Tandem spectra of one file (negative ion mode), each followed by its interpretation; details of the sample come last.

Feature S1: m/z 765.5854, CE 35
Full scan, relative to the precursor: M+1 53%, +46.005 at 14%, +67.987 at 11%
mz 111.081 intensity 2747 <C7H11O-> / mz 125.096 intensity 1060 <C8H13O-> / mz 158.813 intensity 497 / mz 158.975 intensity 461 / mz 171.819 intensity 489 / mz 173.081 intensity 1031 <C8H13O4-> / mz 229.107 intensity 651 <C11H17O5-> / mz 247.117 intensity 900 <C11H19O6-> / mz 255.231 intensity 2959 <C16H31O2-> / mz 297.243 intensity 1758 <C18H33O3-> / mz 326.720 intensity 551 / mz 351.260 intensity 540 / mz 380.879 intensity 651 / mz 440.286 intensity 585 / mz 485.346 intensity 1404 <C27H49O7-> / mz 490.830 intensity 602 / mz 527.356 intensity 747 <C29H51O8-> / mz 587.779 intensity 603 / mz 590.086 intensity 562 / mz 628.517 intensity 780 / mz 629.518 intensity 778 <C40H69O5-> / mz 705.545 intensity 1534 / mz 719.376 intensity 1185 / mz 719.570 intensity 913 / mz 765.584 intensity 10000 <precursor>
Interpretation: Ion C45H81O9-, likely [M-H]- of C45H82O9; structure open. tR 281 s.

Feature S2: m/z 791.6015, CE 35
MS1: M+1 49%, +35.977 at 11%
mz 108.011 intensity 2991 / mz 111.081 intensity 9531 <C7H11O-> / mz 117.854 intensity 3140 / mz 125.096 intensity 4082 <C8H13O-> / mz 128.147 intensity 2935 / mz 132.021 intensity 2961 / mz 138.874 intensity 3037 / mz 187.097 intensity 4255 <C9H15O4-> / mz 240.197 intensity 3723 / mz 243.911 intensity 3938 / mz 255.231 intensity 5298 <C16H31O2-> / mz 281.247 intensity 10000 <C18H33O2-> / mz 289.817 intensity 4822 / mz 297.242 intensity 7363 <C18H33O3-> / mz 298.246 intensity 7271 / mz 415.016 intensity 4624 / mz 511.363 intensity 4883 <C29H51O7-> / mz 528.359 intensity 5820 / mz 746.035 intensity 4744
Interpretation: Best ion formula, uncertain: C47H83O9-. A better scan would help confirm this. tR 282 s.

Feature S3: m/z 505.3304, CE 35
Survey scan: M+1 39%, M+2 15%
mz 131.828 intensity 356 / mz 164.926 intensity 560 / mz 217.858 intensity 342 / mz 459.325 intensity 10000 <C32H43O2- (loss of CH2O2)> / mz 495.139 intensity 354 / mz 496.122 intensity 345 / mz 501.991 intensity 365
Interpretation: Ion formula C33H45O4-; adduct and structure open. A better scan would help confirm this. tR 282 s.

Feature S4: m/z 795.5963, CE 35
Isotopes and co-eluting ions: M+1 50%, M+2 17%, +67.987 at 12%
mz 97.065 intensity 1312 <C6H9O-> / mz 101.918 intensity 471 / mz 125.096 intensity 10000 <C8H13O-> / mz 126.100 intensity 1827 / mz 128.901 intensity 620 / mz 132.029 intensity 736 / mz 187.097 intensity 2542 <C9H15O4-> / mz 255.231 intensity 4221 <C16H31O2-> / mz 256.235 intensity 1466 / mz 261.132 intensity 1703 <C12H21O6-> / mz 295.226 intensity 5225 <C18H31O3-> / mz 296.230 intensity 2747 / mz 322.730 intensity 925 / mz 421.404 intensity 859 <C28H53O2-> / mz 499.362 intensity 3064 <C28H51O7-> / mz 500.364 intensity 3257 / mz 539.360 intensity 1816 <C30H51O8-> / mz 540.360 intensity 3035 / mz 750.556 intensity 1357 / mz 778.592 intensity 2595
Interpretation: Ion C46H83O10-, likely [M-H]- of C46H84O10; structure open. tR 283 s.

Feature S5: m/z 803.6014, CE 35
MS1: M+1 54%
mz 97.065 intensity 157 <C6H9O-> / mz 115.090 intensity 72 / mz 123.081 intensity 125 / mz 125.096 intensity 3250 <C8H13O-> / mz 135.178 intensity 86 / mz 143.124 intensity 109 / mz 151.835 intensity 108 / mz 153.887 intensity 116 / mz 163.103 intensity 95 / mz 171.102 intensity 276 <C9H15O3-> / mz 187.096 intensity 1667 <C9H15O4-> / mz 225.112 intensity 153 <C12H17O4-> / mz 241.169 intensity 106 / mz 243.122 intensity 506 <C12H19O5-> / mz 256.142 intensity 118 / mz 261.133 intensity 682 <C12H21O6-> / mz 277.216 intensity 693 <C18H29O2-> / mz 281.247 intensity 2983 <C18H33O2-> / mz 295.226 intensity 1422 <C18H31O3-> / mz 348.902 intensity 125 / mz 525.378 intensity 2379 <C30H53O7-> / mz 539.357 intensity 1595 <C30H51O8-> / mz 641.524 intensity 129 / mz 798.867 intensity 118 / mz 803.601 intensity 10000 <precursor>
Interpretation: Best ion formula, uncertain: C48H83O9-. tR 283 s.

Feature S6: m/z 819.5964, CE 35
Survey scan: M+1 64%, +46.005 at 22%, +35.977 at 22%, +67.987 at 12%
mz 98.882 intensity 1665 / mz 106.992 intensity 1555 / mz 109.928 intensity 1527 / mz 122.913 intensity 1821 / mz 125.096 intensity 10000 <C8H13O-> / mz 172.919 intensity 2477 / mz 187.097 intensity 5220 <C9H15O4-> / mz 222.171 intensity 2649 / mz 224.909 intensity 3335 / mz 241.130 intensity 2844 <C9H21O7-> / mz 254.787 intensity 2454 / mz 281.247 intensity 8936 <C18H33O2-> / mz 293.210 intensity 4797 <C18H29O3-> / mz 297.796 intensity 2852 / mz 298.362 intensity 3188 / mz 525.377 intensity 5117 <C30H53O7-> / mz 819.596 intensity 9033 <precursor>
Interpretation: Ion formula C48H83O10-; adduct and structure open. Class: Glycerolipids. A better scan would help confirm this. tR 283 s.

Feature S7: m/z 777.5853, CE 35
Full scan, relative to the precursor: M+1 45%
mz 95.963 intensity 85 / mz 97.065 intensity 512 <C6H9O-> / mz 104.870 intensity 82 / mz 115.083 intensity 95 / mz 123.081 intensity 200 <C8H11O-> / mz 125.096 intensity 3169 <C8H13O-> / mz 127.068 intensity 92 / mz 141.831 intensity 137 / mz 171.102 intensity 307 <C9H15O3-> / mz 187.096 intensity 1710 <C9H15O4-> / mz 233.101 intensity 299 <C10H17O6-> / mz 243.122 intensity 690 <C12H19O5-> / mz 249.315 intensity 130 / mz 253.215 intensity 176 <C16H29O2-> / mz 255.232 intensity 2275 <C16H31O2-> / mz 261.133 intensity 722 <C12H21O6-> / mz 269.211 intensity 141 <C16H29O3-> / mz 277.216 intensity 505 <C18H29O2-> / mz 281.247 intensity 195 <C18H33O2-> / mz 295.226 intensity 907 <C18H31O3-> / mz 297.242 intensity 499 <C18H33O3-> / mz 414.395 intensity 126 / mz 497.348 intensity 230 <C28H49O7-> / mz 499.363 intensity 1864 <C28H51O7-> / mz 508.835 intensity 185 / mz 513.342 intensity 527 <C28H49O8-> / mz 539.357 intensity 1068 <C30H51O8-> / mz 777.586 intensity 10000 <precursor>
Interpretation: Best ion formula, uncertain: C46H81O9-. tR 284 s.

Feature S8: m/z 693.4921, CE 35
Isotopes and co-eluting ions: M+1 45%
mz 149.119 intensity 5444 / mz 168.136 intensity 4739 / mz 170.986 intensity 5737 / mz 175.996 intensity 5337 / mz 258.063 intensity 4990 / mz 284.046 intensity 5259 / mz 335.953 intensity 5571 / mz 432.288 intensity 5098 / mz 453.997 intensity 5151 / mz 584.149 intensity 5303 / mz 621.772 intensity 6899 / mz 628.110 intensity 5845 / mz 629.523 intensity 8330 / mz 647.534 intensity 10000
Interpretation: Best ion formula, uncertain: C38H68F3O7-. This ion alone may not settle the call. Some main peaks are unassigned, so the spectrum may be mixed. tR 284 s.

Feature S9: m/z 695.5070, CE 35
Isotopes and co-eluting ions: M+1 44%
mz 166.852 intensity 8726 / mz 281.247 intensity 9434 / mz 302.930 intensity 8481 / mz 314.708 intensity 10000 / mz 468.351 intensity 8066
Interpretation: Likely inorganic or metal-containing ion. tR 284 s.

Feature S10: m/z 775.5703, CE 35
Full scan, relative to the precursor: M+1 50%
mz 97.065 intensity 622 <C6H9O-> / mz 104.863 intensity 376 / mz 120.089 intensity 329 / mz 125.096 intensity 4407 <C8H13O-> / mz 159.034 intensity 360 / mz 187.097 intensity 1638 <C9H15O4-> / mz 237.192 intensity 440 / mz 250.918 intensity 402 / mz 255.232 intensity 2434 <C16H31O2-> / mz 261.133 intensity 1534 <C12H21O6-> / mz 274.187 intensity 428 / mz 278.742 intensity 414 / mz 293.211 intensity 3030 <C18H29O3-> / mz 295.227 intensity 553 <C18H31O3-> / mz 499.362 intensity 1320 <C28H51O7-> / mz 537.341 intensity 2012 <C30H49O8-> / mz 775.570 intensity 10000 <precursor>
Interpretation: Ion C46H79O9-, likely [M-H]- of C46H80O9; structure open. tR 284 s.

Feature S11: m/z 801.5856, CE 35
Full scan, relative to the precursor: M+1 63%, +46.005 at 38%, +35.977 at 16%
mz 96.934 intensity 444 / mz 101.033 intensity 490 / mz 125.096 intensity 8257 <C8H13O-> / mz 141.897 intensity 671 / mz 187.096 intensity 2157 <C9H15O4-> / mz 243.122 intensity 898 <C12H19O5-> / mz 255.231 intensity 1195 <C16H31O2-> / mz 261.133 intensity 1548 <C12H21O6-> / mz 273.206 intensity 1010 <C15H29O4-> / mz 281.247 intensity 4399 <C18H33O2-> / mz 293.211 intensity 5005 <C18H29O3-> / mz 355.061 intensity 826 / mz 511.092 intensity 881 / mz 524.133 intensity 789 / mz 525.378 intensity 3889 <C30H53O7-> / mz 537.341 intensity 3733 <C30H49O8-> / mz 755.565 intensity 1577 / mz 770.080 intensity 964 / mz 801.585 intensity 10000 <precursor>
Interpretation: Best ion formula, uncertain: C48H81O9-. tR 284 s.

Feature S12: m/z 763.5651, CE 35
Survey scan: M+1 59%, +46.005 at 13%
mz 111.081 intensity 261 / mz 139.141 intensity 202 / mz 155.106 intensity 311 / mz 168.042 intensity 1158 <C4H11NO4P-> / mz 211.842 intensity 201 / mz 222.944 intensity 209 / mz 253.215 intensity 232 / mz 295.226 intensity 323 / mz 359.727 intensity 202 / mz 409.036 intensity 239 / mz 536.285 intensity 237 / mz 627.518 intensity 1952 / mz 703.465 intensity 313 / mz 703.536 intensity 10000 <C38H76N2O7P- (loss of C2H4O2)> / mz 717.567 intensity 1180 / mz 763.566 intensity 2242 <precursor>
Interpretation: A weak lead: SM 34:1;O3, C39H79N2O7P, [M+HCOO]-. A better scan would help confirm this. tR 285 s.

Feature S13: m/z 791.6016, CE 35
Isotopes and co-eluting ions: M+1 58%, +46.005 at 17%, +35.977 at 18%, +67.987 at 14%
mz 111.081 intensity 1595 <C7H11O-> / mz 125.096 intensity 762 <C8H13O-> / mz 173.896 intensity 389 / mz 229.209 intensity 441 / mz 255.232 intensity 875 <C16H31O2-> / mz 274.222 intensity 522 / mz 281.247 intensity 1736 <C18H33O2-> / mz 286.779 intensity 453 / mz 295.917 intensity 560 / mz 297.242 intensity 2146 <C18H33O3-> / mz 308.227 intensity 449 / mz 312.158 intensity 459 / mz 511.362 intensity 1755 <C29H51O7-> / mz 527.356 intensity 1521 <C29H51O8-> / mz 579.591 intensity 524 <C42H75-> / mz 740.897 intensity 518 / mz 745.401 intensity 624 / mz 791.601 intensity 10000 <precursor>
Interpretation: Best ion formula, uncertain: C47H83O9-. A better scan would help confirm this. tR 285 s.

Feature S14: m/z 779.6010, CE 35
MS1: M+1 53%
mz 94.021 intensity 349 / mz 97.065 intensity 413 <C6H9O-> / mz 111.081 intensity 7202 <C7H11O-> / mz 125.096 intensity 5503 <C8H13O-> / mz 126.100 intensity 1653 / mz 127.874 intensity 462 / mz 132.013 intensity 510 / mz 173.081 intensity 3804 <C8H13O4-> / mz 187.096 intensity 1996 <C9H15O4-> / mz 188.099 intensity 716 / mz 229.107 intensity 1704 <C11H17O5-> / mz 244.139 intensity 771 / mz 247.117 intensity 1373 <C11H19O6-> / mz 255.231 intensity 10000 <C16H31O2-> / mz 256.234 intensity 2444 / mz 295.226 intensity 7051 <C18H31O3-> / mz 297.241 intensity 1940 <C18H33O3-> / mz 298.245 intensity 3586 / mz 299.248 intensity 868 / mz 309.369 intensity 699 / mz 320.383 intensity 674 / mz 348.284 intensity 782 / mz 422.871 intensity 674 / mz 444.165 intensity 702 / mz 485.210 intensity 753 / mz 485.346 intensity 5083 <C27H49O7-> / mz 500.365 intensity 1215 / mz 501.367 intensity 1543 / mz 525.341 intensity 2491 <C29H49O8-> / mz 567.090 intensity 807 / mz 711.507 intensity 815 / mz 723.756 intensity 730 / mz 763.568 intensity 1881 <C45H79O9- (loss of CH4)>
Interpretation: Ion C46H83O9-, likely [M-H]- of C46H84O9; structure open. A better scan would help confirm this. tR 285 s.

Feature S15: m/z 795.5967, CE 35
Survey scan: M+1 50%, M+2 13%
mz 97.029 intensity 410 <C5H5O2-> / mz 97.065 intensity 526 <C6H9O-> / mz 117.106 intensity 399 / mz 125.096 intensity 10000 <C8H13O-> / mz 126.100 intensity 1987 / mz 174.951 intensity 718 / mz 177.038 intensity 535 <C6H9O6-> / mz 184.023 intensity 602 / mz 187.097 intensity 3540 <C9H15O4-> / mz 188.100 intensity 776 / mz 240.291 intensity 627 / mz 243.122 intensity 1700 <C12H19O5-> / mz 255.231 intensity 4968 <C16H31O2-> / mz 256.235 intensity 2407 / mz 261.133 intensity 2360 <C12H21O6-> / mz 295.226 intensity 4458 <C18H31O3-> / mz 296.230 intensity 3152 / mz 314.789 intensity 630 / mz 499.361 intensity 1483 <C28H51O7-> / mz 500.365 intensity 3667 / mz 521.330 intensity 678 <C26H49O10-> / mz 538.252 intensity 690 / mz 539.355 intensity 2213 <C30H51O8-> / mz 540.361 intensity 2408 / mz 582.431 intensity 842 / mz 610.640 intensity 671 / mz 627.481 intensity 776 <C36H67O8-> / mz 732.596 intensity 669 / mz 750.561 intensity 660 / mz 778.590 intensity 1342
Interpretation: Ion C46H83O10-, likely [M-H]- of C46H84O10; structure open. tR 286 s.

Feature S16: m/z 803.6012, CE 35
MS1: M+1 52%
mz 94.893 intensity 105 / mz 97.065 intensity 147 <C6H9O-> / mz 125.096 intensity 3315 <C8H13O-> / mz 135.024 intensity 115 / mz 187.097 intensity 1503 <C9H15O4-> / mz 211.927 intensity 163 / mz 243.122 intensity 490 <C12H19O5-> / mz 253.216 intensity 167 <C16H29O2-> / mz 261.133 intensity 770 <C12H21O6-> / mz 273.705 intensity 161 / mz 277.216 intensity 634 <C18H29O2-> / mz 281.247 intensity 3528 <C18H33O2-> / mz 295.226 intensity 1433 <C18H31O3-> / mz 368.056 intensity 145 / mz 488.337 intensity 181 / mz 525.378 intensity 2296 <C30H53O7-> / mz 539.357 intensity 1511 <C30H51O8-> / mz 803.601 intensity 10000 <precursor>
Interpretation: Best ion formula, uncertain: C48H83O9-. tR 286 s.

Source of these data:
Organism: Homo sapiens
Acquired on: Obitrap ID-X Tribrid
Study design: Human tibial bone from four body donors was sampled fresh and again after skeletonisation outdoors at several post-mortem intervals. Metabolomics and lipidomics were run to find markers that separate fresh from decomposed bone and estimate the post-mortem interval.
Clinical group: deceased body donor
Method: HILIC, negative ESI, metabolomics
Material: tibial bone
Time: 872 days post-mortem
Decomposition stage: Skeletonised
Title: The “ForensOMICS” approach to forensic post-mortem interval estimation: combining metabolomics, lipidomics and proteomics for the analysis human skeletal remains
